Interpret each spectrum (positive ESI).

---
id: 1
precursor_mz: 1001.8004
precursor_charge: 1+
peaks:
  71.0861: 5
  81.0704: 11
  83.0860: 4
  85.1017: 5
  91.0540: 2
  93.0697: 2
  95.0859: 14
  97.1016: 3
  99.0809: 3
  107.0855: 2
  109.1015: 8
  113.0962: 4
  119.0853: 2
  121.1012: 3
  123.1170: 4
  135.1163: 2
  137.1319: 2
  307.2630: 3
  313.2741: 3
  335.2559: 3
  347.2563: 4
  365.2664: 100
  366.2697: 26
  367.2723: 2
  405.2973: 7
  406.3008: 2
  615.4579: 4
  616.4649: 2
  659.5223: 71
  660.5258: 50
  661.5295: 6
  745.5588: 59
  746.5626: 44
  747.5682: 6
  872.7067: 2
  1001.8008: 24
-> Low-mass fragments fit 109.1015 C8H13+, 95.0859 C7H11+, 81.0704 C6H9+, 71.0861 C5H11+. Observed at 491 s.

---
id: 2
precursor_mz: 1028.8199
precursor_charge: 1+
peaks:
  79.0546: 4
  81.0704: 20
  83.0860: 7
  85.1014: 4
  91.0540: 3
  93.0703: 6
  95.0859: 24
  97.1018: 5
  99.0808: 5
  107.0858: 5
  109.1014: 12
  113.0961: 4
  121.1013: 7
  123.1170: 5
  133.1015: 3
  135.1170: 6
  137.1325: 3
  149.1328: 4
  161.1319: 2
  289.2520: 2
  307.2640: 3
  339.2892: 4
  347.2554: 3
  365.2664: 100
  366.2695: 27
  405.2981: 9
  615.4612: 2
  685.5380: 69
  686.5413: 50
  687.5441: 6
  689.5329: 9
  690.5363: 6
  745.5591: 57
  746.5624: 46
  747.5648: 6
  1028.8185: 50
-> Low-mass fragments fit 109.1014 C8H13+, 107.0858 C8H11+, 95.0859 C7H11+, 93.0703 C7H9+, 83.0860 C6H11+, 81.0704 C6H9+. Observed at 495 s.

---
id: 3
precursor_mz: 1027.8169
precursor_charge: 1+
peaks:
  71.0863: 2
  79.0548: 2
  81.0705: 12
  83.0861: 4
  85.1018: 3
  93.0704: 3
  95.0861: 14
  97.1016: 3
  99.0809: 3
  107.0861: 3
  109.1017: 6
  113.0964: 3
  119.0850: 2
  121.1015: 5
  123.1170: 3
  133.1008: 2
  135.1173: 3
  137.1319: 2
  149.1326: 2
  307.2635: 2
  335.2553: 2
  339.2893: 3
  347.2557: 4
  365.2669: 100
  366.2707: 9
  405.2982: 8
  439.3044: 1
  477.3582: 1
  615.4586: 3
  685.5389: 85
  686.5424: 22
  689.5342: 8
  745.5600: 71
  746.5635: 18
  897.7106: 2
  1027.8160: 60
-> Low-mass fragments fit 109.1017 C8H13+, 95.0861 C7H11+, 81.0705 C6H9+. Observed at 493 s.

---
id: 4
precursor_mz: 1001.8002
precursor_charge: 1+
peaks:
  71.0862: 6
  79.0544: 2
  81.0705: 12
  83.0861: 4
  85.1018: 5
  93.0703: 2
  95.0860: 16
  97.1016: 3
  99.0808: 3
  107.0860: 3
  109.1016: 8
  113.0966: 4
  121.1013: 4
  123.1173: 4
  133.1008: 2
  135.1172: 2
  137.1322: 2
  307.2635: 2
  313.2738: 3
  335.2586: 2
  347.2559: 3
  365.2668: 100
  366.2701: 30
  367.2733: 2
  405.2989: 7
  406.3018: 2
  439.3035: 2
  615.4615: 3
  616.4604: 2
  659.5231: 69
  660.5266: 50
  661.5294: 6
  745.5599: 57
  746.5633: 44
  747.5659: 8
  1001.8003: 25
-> Low-mass fragments fit 109.1016 C8H13+, 95.0860 C7H11+, 81.0705 C6H9+, 71.0862 C5H11+. Observed at 495 s.

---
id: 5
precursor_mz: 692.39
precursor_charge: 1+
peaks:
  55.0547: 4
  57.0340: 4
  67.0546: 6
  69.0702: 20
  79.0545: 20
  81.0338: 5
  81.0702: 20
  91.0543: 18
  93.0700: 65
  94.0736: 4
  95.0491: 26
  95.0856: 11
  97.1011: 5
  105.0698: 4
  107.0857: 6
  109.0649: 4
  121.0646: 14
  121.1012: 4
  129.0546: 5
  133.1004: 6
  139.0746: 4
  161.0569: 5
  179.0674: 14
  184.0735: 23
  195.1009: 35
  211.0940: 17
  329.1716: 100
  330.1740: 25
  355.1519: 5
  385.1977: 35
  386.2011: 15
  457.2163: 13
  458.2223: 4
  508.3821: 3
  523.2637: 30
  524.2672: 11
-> Low-mass fragments fit 107.0857 C8H11+, 95.0856 C7H11+, 93.0700 C7H9+, 91.0543 C7H7+, 81.0702 C6H9+, 79.0545 C6H7+, 69.0702 C5H9+, 67.0546 C5H7+. Observed at 492 s.

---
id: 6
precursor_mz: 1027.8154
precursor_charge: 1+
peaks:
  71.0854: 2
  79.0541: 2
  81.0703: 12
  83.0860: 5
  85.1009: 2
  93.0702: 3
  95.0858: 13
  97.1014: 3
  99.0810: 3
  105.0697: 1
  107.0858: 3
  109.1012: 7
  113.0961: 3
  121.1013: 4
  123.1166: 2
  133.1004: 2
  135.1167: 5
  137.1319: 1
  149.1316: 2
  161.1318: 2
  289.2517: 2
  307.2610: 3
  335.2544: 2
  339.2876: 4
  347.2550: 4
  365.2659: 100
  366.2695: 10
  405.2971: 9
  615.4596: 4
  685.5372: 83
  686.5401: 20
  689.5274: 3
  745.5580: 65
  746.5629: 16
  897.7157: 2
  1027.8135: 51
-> Low-mass fragments fit 109.1012 C8H13+, 95.0858 C7H11+, 81.0703 C6H9+. Observed at 490 s.

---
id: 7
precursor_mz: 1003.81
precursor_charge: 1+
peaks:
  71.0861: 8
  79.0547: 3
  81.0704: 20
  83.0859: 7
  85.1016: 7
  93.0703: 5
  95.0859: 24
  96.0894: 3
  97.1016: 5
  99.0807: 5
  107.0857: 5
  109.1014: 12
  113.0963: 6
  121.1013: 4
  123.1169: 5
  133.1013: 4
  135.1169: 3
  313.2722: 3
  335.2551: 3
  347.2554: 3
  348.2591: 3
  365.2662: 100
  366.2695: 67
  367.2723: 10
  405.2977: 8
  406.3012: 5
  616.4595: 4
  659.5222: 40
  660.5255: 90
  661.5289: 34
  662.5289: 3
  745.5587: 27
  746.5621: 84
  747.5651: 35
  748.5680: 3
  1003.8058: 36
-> Low-mass fragments fit 109.1014 C8H13+, 107.0857 C8H11+, 95.0859 C7H11+, 93.0703 C7H9+, 85.1016 C6H13+, 83.0859 C6H11+, 81.0704 C6H9+, 71.0861 C5H11+. Observed at 489 s.

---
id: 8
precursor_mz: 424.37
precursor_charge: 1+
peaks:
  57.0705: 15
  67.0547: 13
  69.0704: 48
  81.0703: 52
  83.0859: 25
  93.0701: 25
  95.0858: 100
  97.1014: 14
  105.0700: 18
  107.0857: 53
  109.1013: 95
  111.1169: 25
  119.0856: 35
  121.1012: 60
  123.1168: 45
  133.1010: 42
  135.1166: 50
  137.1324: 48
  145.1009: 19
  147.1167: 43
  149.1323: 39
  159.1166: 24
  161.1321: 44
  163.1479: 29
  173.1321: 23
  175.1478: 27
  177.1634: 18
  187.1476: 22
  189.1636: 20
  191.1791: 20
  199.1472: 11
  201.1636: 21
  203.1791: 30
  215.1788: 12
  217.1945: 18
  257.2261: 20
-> Low-mass fragments fit 173.1321 C13H17+, 163.1479 C12H19+, 161.1321 C12H17+, 149.1323 C11H17+, 137.1324 C10H17+, 119.0856 C9H11+, 111.1169 C8H15+, 109.1013 C8H13+, 107.0857 C8H11+, 105.0700 C8H9+, 97.1014 C7H13+, 95.0858 C7H11+, 93.0701 C7H9+, 83.0859 C6H11+, 81.0703 C6H9+, 69.0704 C5H9+, 67.0547 C5H7+, 57.0705 C4H9+. Observed at 490 s.

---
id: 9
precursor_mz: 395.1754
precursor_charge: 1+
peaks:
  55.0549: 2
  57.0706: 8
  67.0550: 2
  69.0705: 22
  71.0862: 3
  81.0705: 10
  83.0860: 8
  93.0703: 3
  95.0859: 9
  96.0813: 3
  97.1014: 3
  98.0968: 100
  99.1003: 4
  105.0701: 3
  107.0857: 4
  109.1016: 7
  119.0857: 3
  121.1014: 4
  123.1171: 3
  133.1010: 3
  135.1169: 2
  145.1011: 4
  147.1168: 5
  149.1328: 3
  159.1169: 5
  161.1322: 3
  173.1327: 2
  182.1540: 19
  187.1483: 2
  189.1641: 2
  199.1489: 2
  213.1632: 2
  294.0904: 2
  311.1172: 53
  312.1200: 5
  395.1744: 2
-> Low-mass fragments fit 109.1016 C8H13+, 98.0968 C6H12N+, 95.0859 C7H11+, 83.0860 C6H11+, 81.0705 C6H9+, 69.0705 C5H9+, 57.0706 C4H9+. Observed at 495 s.

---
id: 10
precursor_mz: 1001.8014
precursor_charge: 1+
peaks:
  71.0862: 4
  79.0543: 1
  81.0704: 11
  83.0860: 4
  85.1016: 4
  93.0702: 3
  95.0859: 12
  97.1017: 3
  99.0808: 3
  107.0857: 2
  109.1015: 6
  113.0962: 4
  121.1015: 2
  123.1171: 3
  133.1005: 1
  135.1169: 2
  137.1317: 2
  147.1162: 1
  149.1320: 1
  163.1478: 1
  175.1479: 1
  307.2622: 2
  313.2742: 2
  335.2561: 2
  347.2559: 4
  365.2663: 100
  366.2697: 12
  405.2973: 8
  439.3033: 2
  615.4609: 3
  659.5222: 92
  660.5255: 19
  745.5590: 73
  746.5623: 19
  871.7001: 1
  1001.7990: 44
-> Low-mass fragments fit 109.1015 C8H13+, 95.0859 C7H11+, 81.0704 C6H9+. Observed at 495 s.

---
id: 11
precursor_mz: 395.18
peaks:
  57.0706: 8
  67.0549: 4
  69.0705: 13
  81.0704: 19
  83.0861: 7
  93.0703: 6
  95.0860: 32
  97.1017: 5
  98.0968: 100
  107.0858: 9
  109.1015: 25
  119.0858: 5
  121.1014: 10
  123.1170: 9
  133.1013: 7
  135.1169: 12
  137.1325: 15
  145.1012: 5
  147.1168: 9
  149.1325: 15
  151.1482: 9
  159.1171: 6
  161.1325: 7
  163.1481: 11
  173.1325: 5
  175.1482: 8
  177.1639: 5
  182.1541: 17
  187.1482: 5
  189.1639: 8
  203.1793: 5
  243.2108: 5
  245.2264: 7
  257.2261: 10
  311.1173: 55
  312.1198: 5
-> Low-mass fragments fit 163.1481 C12H19+, 161.1325 C12H17+, 151.1482 C11H19+, 149.1325 C11H17+, 137.1325 C10H17+, 119.0858 C9H11+, 109.1015 C8H13+, 107.0858 C8H11+, 98.0968 C6H12N+, 95.0860 C7H11+, 93.0703 C7H9+, 83.0861 C6H11+, 81.0704 C6H9+, 69.0705 C5H9+, 57.0706 C4H9+. Observed at 491 s.

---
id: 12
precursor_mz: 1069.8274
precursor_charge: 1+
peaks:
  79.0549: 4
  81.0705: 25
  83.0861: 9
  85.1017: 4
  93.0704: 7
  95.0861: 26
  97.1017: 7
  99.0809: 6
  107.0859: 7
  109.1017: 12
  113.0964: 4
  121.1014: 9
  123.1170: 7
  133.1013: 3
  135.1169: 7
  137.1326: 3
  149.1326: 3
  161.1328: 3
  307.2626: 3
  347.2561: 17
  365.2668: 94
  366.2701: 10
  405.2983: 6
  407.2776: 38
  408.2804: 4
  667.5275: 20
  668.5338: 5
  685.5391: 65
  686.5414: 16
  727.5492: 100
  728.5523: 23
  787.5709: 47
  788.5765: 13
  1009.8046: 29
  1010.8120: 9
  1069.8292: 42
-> Low-mass fragments fit 109.1017 C8H13+, 107.0859 C8H11+, 99.0809 C6H11O+, 97.1017 C7H13+, 95.0861 C7H11+, 93.0704 C7H9+, 83.0861 C6H11+, 81.0705 C6H9+. Observed at 494 s.

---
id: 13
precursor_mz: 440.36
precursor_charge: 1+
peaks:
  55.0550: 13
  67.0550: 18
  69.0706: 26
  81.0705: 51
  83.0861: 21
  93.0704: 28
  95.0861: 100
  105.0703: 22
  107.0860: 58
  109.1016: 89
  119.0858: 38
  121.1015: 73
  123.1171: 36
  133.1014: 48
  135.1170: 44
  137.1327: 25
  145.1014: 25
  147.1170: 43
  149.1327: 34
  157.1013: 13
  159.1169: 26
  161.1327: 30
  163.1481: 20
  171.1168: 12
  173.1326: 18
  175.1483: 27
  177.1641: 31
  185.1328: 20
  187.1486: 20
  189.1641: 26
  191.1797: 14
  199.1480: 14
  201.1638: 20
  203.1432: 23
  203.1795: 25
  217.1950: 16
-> Likely formula C30H46O2 ([M+H]+, ion C30H47O2+). What was isolated is the M+1 isotope of that ion. Estimated probability 0.75. Observed at 494 s.

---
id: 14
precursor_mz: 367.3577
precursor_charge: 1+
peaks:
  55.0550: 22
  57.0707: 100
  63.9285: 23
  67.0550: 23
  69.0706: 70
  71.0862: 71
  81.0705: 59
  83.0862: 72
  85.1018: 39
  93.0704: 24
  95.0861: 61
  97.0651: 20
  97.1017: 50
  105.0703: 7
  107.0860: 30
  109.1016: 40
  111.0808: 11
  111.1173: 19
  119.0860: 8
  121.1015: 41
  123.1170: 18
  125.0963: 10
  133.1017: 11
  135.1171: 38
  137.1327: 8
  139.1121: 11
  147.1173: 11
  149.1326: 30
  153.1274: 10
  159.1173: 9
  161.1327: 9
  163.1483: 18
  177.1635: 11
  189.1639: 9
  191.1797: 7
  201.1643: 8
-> Low-mass fragments fit 163.1483 C12H19+, 161.1327 C12H17+, 149.1326 C11H17+, 139.1121 C9H15O+, 137.1327 C10H17+, 119.0860 C9H11+, 111.1173 C8H15+, 111.0808 C7H11O+, 109.1016 C8H13+, 107.0860 C8H11+, 105.0703 C8H9+, 97.1017 C7H13+, 97.0651 C6H9O+, 95.0861 C7H11+, 93.0704 C7H9+, 85.1018 C6H13+, 83.0862 C6H11+, 81.0705 C6H9+, 71.0862 C5H11+, 69.0706 C5H9+, 67.0550 C5H7+, 57.0707 C4H9+, 55.0550 C4H7+. Observed at 494 s.

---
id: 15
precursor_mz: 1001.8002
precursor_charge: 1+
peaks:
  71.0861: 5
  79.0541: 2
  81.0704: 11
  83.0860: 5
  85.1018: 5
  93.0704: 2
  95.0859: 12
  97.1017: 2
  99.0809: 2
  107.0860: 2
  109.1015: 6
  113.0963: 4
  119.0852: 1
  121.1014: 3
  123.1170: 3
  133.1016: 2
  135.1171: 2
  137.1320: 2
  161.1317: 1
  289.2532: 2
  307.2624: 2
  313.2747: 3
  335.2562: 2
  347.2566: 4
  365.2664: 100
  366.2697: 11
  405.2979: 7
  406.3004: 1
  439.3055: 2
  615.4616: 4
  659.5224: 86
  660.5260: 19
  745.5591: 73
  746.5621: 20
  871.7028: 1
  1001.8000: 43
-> Low-mass fragments fit 109.1015 C8H13+, 95.0859 C7H11+, 81.0704 C6H9+, 71.0861 C5H11+. Observed at 492 s.

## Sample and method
Sample origin: Euphorbiaceae
Mass spectrometer: Q-Exactive Plus
Preparation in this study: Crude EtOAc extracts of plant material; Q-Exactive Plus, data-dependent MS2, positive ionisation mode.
Extract: ethyl acetate
Setting: New Caledonia
Method: Q-Exactive Plus, ddMS2, positive mode
Material: plant crude extract
Title: New Caledonian Euphorbiaceae part1
Accession: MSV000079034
